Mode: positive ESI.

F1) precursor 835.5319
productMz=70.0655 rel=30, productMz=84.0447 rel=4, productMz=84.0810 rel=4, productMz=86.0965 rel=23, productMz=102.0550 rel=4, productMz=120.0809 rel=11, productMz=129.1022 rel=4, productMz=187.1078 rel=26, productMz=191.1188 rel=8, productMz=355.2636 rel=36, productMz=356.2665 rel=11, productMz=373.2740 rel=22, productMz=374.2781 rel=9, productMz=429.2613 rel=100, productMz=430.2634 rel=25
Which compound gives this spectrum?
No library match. Formula: undetermined. By mass alone: 120.0809 C8H10N+, 86.0965 C5H12N+, 70.0655 C4H8N+. RT = 256 s

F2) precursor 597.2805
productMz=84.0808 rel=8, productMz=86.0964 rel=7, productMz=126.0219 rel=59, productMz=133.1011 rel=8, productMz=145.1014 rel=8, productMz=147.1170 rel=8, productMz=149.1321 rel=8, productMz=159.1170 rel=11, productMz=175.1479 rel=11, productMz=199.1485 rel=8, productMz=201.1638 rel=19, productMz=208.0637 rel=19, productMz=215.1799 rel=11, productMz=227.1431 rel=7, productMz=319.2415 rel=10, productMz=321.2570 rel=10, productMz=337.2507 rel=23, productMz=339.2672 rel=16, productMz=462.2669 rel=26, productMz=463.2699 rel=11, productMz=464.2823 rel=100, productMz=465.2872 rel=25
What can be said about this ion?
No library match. Formula: undetermined. By mass alone: 159.1170 C12H15+, 133.1011 C10H13+, 84.0808 C5H10N+. RT = 226 s

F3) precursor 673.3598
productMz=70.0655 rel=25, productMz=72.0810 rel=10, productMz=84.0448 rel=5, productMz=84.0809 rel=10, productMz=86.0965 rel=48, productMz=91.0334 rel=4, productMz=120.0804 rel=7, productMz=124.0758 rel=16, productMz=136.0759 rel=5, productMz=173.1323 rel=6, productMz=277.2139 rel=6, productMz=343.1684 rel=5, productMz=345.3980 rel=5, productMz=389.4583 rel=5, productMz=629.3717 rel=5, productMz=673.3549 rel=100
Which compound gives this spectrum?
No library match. Tentative formulas, best first: C41H50N2NaO5+ (86% of fragment height). Losses from the precursor: CO2 to 629.3717. By mass alone: 86.0965 C5H12N+, 84.0809 C5H10N+, 70.0655 C4H8N+. RT = 198 s

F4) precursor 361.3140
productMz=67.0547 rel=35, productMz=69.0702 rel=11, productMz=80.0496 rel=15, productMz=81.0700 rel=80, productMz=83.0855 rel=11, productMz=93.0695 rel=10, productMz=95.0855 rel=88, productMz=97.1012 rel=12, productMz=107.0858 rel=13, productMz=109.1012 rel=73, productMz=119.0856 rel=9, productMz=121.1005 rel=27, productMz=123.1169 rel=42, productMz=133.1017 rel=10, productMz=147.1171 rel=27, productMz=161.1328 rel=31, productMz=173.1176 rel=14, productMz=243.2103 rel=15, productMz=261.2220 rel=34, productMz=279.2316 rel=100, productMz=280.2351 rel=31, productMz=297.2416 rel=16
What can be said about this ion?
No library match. Formula: undetermined. By mass alone: 109.1012 C8H13+, 95.0855 C7H11+, 81.0700 C6H9+. RT = 279 s

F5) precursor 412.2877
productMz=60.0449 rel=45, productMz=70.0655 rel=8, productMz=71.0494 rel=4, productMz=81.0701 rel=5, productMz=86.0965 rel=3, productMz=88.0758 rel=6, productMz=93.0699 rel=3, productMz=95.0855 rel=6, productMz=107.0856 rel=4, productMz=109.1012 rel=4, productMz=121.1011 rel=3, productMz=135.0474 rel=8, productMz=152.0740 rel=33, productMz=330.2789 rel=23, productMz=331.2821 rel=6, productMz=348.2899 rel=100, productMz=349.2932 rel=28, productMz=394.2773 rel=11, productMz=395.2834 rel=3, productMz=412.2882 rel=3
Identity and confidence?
Assigned ions: 348.2899 C22H38NO2+, 152.0740 C5H14NO2S+, 60.0449 C2H6NO+. C23H42NO3S+; most likely C23H41NO3S as [M+H]+. No structure assigned. RT = 304 s.
Structure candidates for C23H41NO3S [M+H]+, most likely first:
- CCC=CCC=CCC=CCCCCCCCC(=O)NC(CO)CCS(C)=O (in silico), p=0.14
- other, p=0.86

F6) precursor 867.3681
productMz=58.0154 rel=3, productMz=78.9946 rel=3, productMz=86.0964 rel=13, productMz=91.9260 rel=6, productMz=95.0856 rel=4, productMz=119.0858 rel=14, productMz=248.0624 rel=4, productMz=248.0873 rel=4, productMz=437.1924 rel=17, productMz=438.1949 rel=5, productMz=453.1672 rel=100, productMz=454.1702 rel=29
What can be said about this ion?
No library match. Formula: undetermined. By mass alone: 119.0858 C9H11+, 86.0964 C5H12N+. RT = 292 s

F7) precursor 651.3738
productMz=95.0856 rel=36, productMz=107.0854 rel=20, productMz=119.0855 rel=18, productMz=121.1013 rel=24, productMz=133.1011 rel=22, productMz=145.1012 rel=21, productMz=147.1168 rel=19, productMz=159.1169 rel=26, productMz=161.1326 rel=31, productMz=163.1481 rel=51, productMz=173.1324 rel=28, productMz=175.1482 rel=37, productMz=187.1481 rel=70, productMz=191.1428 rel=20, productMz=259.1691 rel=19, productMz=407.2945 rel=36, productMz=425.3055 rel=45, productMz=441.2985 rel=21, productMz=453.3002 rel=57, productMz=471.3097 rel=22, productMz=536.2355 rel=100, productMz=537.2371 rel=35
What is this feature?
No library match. Formula: undetermined. Losses from the precursor: C6H12O6 to 471.3097. By mass alone: 163.1481 C12H19+, 161.1326 C12H17+, 95.0856 C7H11+. RT = 196 s

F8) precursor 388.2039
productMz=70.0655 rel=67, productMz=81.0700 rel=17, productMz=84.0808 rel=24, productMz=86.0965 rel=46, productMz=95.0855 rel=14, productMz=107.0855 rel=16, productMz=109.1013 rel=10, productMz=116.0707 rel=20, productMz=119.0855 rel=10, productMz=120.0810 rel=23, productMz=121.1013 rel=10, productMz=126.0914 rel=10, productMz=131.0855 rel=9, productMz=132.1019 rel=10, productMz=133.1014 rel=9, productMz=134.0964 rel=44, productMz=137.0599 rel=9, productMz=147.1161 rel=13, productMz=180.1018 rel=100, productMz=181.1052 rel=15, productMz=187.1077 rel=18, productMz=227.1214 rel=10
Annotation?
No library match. Formula: undetermined. By mass alone: 134.0964 C9H12N+, 86.0965 C5H12N+, 70.0655 C4H8N+. RT = 166 s

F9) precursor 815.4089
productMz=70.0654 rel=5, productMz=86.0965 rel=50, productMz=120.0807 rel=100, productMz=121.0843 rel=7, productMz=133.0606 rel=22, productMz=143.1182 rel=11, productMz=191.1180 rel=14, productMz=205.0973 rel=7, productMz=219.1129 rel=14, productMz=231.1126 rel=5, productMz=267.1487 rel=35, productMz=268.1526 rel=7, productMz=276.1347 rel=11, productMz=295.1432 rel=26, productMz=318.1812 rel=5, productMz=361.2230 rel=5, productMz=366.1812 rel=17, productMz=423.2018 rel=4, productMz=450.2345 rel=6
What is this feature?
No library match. Formula: undetermined. By mass alone: 120.0807 C8H10N+, 86.0965 C5H12N+. RT = 191 s

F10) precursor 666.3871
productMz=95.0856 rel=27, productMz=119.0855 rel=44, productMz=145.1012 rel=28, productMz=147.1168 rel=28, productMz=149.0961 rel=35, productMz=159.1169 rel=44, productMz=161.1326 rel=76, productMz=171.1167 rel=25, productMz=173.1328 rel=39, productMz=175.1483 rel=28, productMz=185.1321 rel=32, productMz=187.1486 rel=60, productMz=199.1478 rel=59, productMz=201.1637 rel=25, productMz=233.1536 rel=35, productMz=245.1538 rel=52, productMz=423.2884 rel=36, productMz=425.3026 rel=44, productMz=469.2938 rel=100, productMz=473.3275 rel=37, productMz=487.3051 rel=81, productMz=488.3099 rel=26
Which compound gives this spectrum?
C35H56NO11+; most likely C35H52O11 as [M+NH4]+. No structure assigned. A better scan would help confirm this. RT = 210 s

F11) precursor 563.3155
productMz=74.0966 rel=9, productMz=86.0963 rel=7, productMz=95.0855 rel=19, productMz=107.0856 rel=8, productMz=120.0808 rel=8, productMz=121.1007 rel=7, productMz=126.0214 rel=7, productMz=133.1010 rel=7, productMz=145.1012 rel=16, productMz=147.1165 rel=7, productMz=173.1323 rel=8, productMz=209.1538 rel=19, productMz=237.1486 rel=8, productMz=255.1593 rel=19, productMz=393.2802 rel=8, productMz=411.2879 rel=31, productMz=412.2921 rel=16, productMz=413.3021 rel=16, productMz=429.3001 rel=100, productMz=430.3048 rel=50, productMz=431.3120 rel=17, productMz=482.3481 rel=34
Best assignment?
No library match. Formula: undetermined. By mass alone: 145.1012 C11H13+, 95.0855 C7H11+, 74.0966 C4H12N+. RT = 221 s

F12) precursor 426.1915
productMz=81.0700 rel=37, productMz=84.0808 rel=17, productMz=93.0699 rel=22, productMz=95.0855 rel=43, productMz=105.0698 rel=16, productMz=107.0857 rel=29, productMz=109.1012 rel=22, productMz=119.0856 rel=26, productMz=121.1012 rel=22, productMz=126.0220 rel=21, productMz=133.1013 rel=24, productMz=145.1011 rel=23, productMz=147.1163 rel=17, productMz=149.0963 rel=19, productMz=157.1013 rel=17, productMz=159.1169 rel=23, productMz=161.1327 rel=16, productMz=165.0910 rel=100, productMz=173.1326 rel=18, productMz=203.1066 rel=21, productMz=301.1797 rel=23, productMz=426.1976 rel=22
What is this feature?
Peaks explained: 165.0910 C10H13O2+, 133.1013 C10H13+, 119.0856 C9H11+, 107.0857 C8H11+, 95.0855 C7H11+, 81.0700 C6H9+. Tentative composition C21H32NO6S+. RT = 201 s

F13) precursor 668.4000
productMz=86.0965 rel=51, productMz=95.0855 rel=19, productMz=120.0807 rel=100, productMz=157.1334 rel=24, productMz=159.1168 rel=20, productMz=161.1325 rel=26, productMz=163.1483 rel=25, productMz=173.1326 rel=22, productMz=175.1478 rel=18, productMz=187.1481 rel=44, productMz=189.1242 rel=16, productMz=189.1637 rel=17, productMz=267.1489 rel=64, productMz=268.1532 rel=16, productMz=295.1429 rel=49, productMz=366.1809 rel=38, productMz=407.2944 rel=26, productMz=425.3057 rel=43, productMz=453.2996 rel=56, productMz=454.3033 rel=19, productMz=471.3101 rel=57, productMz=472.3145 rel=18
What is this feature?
Tentative composition C35H58NO11+. RT = 197 s

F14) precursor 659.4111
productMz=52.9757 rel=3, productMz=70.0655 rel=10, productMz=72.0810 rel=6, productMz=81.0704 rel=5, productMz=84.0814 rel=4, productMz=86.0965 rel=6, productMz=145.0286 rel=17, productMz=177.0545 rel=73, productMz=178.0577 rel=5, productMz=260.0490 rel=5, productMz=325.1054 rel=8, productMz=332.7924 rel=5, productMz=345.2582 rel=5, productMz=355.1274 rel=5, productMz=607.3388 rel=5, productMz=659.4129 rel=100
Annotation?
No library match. Formula: undetermined. By mass alone: 86.0965 C5H12N+, 72.0810 C4H10N+, 70.0655 C4H8N+. RT = 247 s

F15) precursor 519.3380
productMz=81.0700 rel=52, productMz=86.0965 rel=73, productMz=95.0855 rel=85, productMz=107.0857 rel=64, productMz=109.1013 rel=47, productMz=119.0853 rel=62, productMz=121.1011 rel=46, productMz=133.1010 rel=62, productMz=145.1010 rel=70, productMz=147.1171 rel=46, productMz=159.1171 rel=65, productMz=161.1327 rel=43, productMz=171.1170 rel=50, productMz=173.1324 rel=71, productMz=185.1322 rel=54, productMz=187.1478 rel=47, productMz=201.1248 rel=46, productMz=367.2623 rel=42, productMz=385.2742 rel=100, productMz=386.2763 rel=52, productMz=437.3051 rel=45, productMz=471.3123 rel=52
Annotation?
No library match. Formula: undetermined. By mass alone: 173.1324 C13H17+, 95.0855 C7H11+, 86.0965 C5H12N+. RT = 231 s

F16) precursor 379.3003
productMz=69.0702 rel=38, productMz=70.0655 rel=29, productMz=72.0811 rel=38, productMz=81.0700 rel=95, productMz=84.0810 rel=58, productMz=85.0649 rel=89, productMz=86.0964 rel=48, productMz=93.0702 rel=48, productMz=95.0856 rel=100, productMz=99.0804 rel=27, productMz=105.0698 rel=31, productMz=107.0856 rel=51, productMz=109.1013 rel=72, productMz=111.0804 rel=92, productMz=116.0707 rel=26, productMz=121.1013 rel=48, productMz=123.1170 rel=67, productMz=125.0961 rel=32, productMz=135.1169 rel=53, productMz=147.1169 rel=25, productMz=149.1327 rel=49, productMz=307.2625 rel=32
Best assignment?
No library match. Formula: undetermined. By mass alone: 109.1013 C8H13+, 95.0856 C7H11+, 81.0700 C6H9+. RT = 166 s

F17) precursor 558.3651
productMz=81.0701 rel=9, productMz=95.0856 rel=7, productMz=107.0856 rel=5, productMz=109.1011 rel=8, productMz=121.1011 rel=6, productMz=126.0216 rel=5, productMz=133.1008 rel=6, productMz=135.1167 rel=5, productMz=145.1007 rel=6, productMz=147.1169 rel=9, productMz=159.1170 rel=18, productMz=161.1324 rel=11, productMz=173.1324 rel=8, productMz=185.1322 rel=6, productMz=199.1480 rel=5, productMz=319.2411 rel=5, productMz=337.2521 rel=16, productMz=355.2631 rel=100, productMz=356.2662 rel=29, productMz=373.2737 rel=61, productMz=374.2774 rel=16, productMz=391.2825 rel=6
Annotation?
C29H52NO9+; most likely C29H48O9 as [M+NH4]+. No structure assigned. Much of the strong signal is not assigned to this ion. RT = 221 s

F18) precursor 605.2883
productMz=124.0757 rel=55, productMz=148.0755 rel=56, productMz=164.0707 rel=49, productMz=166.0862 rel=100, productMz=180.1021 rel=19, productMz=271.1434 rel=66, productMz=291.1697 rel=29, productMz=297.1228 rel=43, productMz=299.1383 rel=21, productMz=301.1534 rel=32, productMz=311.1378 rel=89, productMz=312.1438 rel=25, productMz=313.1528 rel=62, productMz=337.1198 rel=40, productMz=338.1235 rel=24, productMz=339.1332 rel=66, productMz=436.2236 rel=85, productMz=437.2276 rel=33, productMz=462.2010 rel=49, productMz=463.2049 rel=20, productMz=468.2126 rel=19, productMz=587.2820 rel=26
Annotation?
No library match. Formula: undetermined. RT = 221 s

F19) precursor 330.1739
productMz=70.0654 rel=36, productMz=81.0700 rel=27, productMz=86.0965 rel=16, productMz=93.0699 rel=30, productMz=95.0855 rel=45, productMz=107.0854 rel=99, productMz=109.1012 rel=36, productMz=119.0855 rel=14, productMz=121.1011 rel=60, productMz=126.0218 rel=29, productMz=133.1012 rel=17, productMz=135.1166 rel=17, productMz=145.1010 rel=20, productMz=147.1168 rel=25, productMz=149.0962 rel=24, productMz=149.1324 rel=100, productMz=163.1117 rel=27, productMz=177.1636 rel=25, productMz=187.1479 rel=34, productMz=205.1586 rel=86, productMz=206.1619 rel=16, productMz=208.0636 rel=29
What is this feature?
Tentative composition C16H28NO4S+. A better scan would help confirm this. RT = 176 s

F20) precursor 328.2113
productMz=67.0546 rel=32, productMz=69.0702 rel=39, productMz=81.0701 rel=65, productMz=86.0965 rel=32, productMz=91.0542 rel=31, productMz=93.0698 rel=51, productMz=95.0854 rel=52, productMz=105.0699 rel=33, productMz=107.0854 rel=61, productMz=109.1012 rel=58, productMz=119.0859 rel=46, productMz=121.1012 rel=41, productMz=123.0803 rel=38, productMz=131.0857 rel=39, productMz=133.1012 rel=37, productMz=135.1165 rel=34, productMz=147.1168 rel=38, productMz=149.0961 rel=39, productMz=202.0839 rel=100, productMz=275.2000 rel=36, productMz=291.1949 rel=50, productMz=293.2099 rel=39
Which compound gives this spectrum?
Tentative composition C17H30NO5+. Another ion of the same compound would help confirm this. RT = 198 s

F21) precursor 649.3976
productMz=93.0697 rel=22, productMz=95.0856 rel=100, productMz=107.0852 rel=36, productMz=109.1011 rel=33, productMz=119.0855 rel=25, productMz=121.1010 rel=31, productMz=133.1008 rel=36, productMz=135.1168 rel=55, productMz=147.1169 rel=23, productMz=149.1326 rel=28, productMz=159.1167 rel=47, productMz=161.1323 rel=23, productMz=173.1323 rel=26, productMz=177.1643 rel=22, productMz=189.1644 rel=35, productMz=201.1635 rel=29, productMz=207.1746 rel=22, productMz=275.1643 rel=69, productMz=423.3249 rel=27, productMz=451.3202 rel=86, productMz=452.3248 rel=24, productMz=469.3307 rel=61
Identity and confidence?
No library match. Formula: undetermined. By mass alone: 159.1167 C12H15+, 135.1168 C10H15+, 95.0856 C7H11+. RT = 224 s

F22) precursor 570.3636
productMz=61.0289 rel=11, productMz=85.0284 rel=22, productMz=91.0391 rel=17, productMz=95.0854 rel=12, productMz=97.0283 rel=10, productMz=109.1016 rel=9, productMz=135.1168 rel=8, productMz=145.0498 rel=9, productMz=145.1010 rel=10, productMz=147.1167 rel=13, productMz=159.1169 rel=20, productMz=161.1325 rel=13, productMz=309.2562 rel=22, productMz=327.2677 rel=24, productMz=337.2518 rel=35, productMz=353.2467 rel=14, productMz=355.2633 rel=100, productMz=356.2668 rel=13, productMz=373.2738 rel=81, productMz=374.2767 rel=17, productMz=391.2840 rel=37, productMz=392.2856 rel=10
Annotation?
Fragments: 391.2840 C24H39O4+, 373.2738 C24H37O3+. C30H52NO9+; most likely C30H48O9 as [M+NH4]+. No structure assigned. Class: Steroids and steroid derivatives. RT = 217 s

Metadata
Species: Mus musculus
Acquired on: Q Exactive
Preparation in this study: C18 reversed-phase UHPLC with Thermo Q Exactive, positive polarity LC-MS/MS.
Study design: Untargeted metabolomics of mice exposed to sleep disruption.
Treatment: sleep disruption (group not specified)
Strain: C57BL/6N
Method: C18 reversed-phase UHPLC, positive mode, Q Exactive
Title: ONR MouseStudy
Repository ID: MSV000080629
